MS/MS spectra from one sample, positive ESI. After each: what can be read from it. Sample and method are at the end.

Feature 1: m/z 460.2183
strong (>30%): 165.091 [C10H13O2+]
medium (5-30%): 123.080 [C8H11O+]
weak (<5%): 85.028 97.064 199.112 205.086 227.107 233.118 245.118 263.128
Result: Tentative composition C21H34NO10+.

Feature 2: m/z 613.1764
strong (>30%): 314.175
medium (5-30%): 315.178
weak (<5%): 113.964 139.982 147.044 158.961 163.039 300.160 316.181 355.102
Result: Composition C27H33O16+; not identified further. This scan alone may not settle the call.

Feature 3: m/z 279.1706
strong (>30%): 145.028 [C9H5O2+ (C6H18N2O lost)] 177.055 [C10H9O3+ feruloyl acylium]
medium (5-30%): 117.033 [C8H5O+ (C7H18N2O2 lost)] 219.057
weak (<5%): 86.096 89.039 149.059 201.047
Result: [M+H]+ of C15H22N2O3, probably Feruloylcadaverine, COc1cc(C=CC(=O)NCCCCCN)ccc1O. Class: Cinnamic acids and derivatives.
Candidates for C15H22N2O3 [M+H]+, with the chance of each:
Feruloylcadaverine, COc1cc(C=CC(=O)NCCCCCN)ccc1O, p=0.72
not listed, p=0.28

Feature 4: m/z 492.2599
strong (>30%): 285.149 [C18H21O3+]
medium (5-30%): 58.065 [C3H8N+] 121.064 [C8H9O+] 144.018 147.080 [C10H11O+] 151.076 [C9H11O2+] 163.075 [C10H11O2+] 165.090 270.125 [C17H18O3+•] 492.260 [C26H38NO8+ precursor]
Result: Likely formula C26H37NO8 ([M+H]+, ion C26H38NO8+).
Candidates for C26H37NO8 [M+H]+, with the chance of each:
COc1cc(CCc2ccc(OC3OC(CO)C(O)C(O)C3O)cc2)c(CCN(C)C)cc1OC (in silico), p=0.17
COc1ccc(CCN(C)C)c(CCc2ccc(OC3OC(CO)C(O)C(O)C3O)cc2)c1OC (in silico), p=0.04
not listed, p=0.79

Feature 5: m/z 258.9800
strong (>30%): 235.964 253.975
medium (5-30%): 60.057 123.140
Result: Reads as inorganic or metal-containing ion.

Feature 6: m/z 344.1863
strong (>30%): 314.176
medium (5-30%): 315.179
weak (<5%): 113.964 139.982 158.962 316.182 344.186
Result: Composition C20H26NO4+; not identified further. This scan alone may not settle the call.

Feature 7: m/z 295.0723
strong (>30%): 267.077 [C15H11N2O3+ (CO lost)] 295.072 [C16H11N2O4+ precursor]
medium (5-30%): 211.087 [C13H11N2O+ (C3O3 lost)] 221.071 [C14H9N2O+ (C2H2O3 lost)] 239.082 [C14H11N2O2+ (C2O2 lost)] 249.066 [C15H9N2O2+ (CH2O2 lost)]
weak (<5%): 193.076 238.074 277.061 278.069
Result: Likely formula C16H10N2O4 ([M+H]+, ion C16H11N2O4+). Class: Indoles and derivatives.
Candidates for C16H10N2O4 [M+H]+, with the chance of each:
3-(5,6-dihydroxy-1H-indol-3-yl)-1H-indole-5,6-dione, O=C1C=c2[nH]cc(-c3c[nH]c4cc(O)c(O)cc34)c2=CC1=O, p=0.13
4-(5,6-dihydroxy-1H-indol-2-yl)-1H-indole-5,6-dione, O=C1C=c2[nH]ccc2=C(c2cc3cc(O)c(O)cc3[nH]2)C1=O, p=0.13
2-(5,6-dihydroxy-1H-indol-2-yl)-1H-indole-5,6-dione, O=C1C=c2cc(-c3cc4cc(O)c(O)cc4[nH]3)[nH]c2=CC1=O, p=0.12
2-(5,6-dihydroxy-1H-indol-7-yl)-1H-indole-5,6-dione, O=C1C=c2cc(-c3c(O)c(O)cc4cc[nH]c34)[nH]c2=CC1=O, p=0.08
2-(3,5-dihydroxy-1H-indol-2-yl)-5-hydroxyindol-3-one, O=C1C(c2[nH]c3ccc(O)cc3c2O)=Nc2ccc(O)cc21, p=0.06
not listed, p=0.48

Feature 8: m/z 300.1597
strong (>30%): 286.144 [C17H20NO3+ (CH2 lost)] 300.160 [C18H22NO3+ precursor]
medium (5-30%): 287.147
weak (<5%): 113.964 118.086 137.987 139.982 158.961 162.998 288.150
Result: Tentative composition C18H22NO3+.
Candidates, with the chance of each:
COc1c2c(nc3occc13)C(CC=C(C)C)(OC)C(O)CC2 as [M+H-H2O]+, p=0.23
methyl 3-(cyclohexen-1-yl)-5-(2-oxopyrrolidin-1-yl)benzoate, COC(=O)c1cc(C2=CCCCC2)cc(N2CCCC2=O)c1 as [M+H]+, p=0.04
not listed, p=0.73

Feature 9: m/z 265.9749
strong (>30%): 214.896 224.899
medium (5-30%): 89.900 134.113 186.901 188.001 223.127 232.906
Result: Reads as inorganic or metal-containing ion.

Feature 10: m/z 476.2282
strong (>30%): 269.117 [C17H17O3+] 314.175 [C19H24NO3+ (C6H10O5 lost)] 476.227 [C25H34NO8+ precursor]
medium (5-30%): 58.065 [C3H8N+] 107.049 [C7H7O+] 121.064 [C8H9O+] 137.059 [C8H9O2+] 143.049 [C10H7O+] 271.132 [C17H19O3+]
weak (<5%): 175.075 [C11H11O2+]
Result: Tentative composition C25H34NO8+.
Candidates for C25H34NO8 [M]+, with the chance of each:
COc1cc2c(cc1O)C(Cc1ccc(OC3OC(CO)C(O)C(O)C3O)cc1)[N+](C)(C)CC2, p=0.18
not listed, p=0.82

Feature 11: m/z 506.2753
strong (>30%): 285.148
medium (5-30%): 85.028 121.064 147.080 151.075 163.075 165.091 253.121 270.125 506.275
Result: Tentative formulas, best first: C27H40NO8+ (score 0.86, explains 97%). Under C27H40NO8+: fragments: 285.148 C18H21O3+, 253.121 C17H17O2+, 165.091 C10H13O2+, 163.075 C10H11O2+, 151.075 C9H11O2+, 147.080 C10H11O+, 121.064 C8H9O+, 85.028 C4H5O2+. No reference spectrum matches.

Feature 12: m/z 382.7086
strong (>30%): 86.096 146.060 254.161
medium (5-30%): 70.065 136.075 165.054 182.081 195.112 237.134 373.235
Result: Small ions: 136.075 C8H10NO+, 86.096 C5H12N+, 70.065 C4H8N+. Commonly read as 136.075 (tyrosine immonium), 86.096 (leucine or isoleucine immonium), 70.065 (proline immonium), though other structures fit. Formula: undetermined. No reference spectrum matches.

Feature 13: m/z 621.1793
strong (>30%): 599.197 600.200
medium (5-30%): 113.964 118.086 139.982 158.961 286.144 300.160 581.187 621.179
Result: Composition C27H34NaO15+; not identified further. This scan alone may not settle the call. Much of the strong signal is not assigned to this ion.

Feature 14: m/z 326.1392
strong (>30%): 311.115 [C18H17NO4+•]
medium (5-30%): 296.092 [C17H14NO4+ (C2H6 lost)] 326.139 [C19H20NO4+ precursor]
Result: Likely formula C19H19NO4 ([M+H]+, ion C19H20NO4+).

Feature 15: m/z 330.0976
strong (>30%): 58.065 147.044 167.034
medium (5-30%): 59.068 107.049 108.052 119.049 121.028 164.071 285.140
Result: Tentative formulas, best first: C17H16NO6+ (score 0.82, explains 65%). The first would be C17H15NO6 as [M+H]+. Under C17H16NO6+: assigned ions: 167.034 C8H7O4+, 164.071 C9H10NO2+, 147.044 C9H7O2+, 121.028 C7H5O2+, 119.049 C8H7O+, 107.049 C7H7O+, 58.065 C3H8N+. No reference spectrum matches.
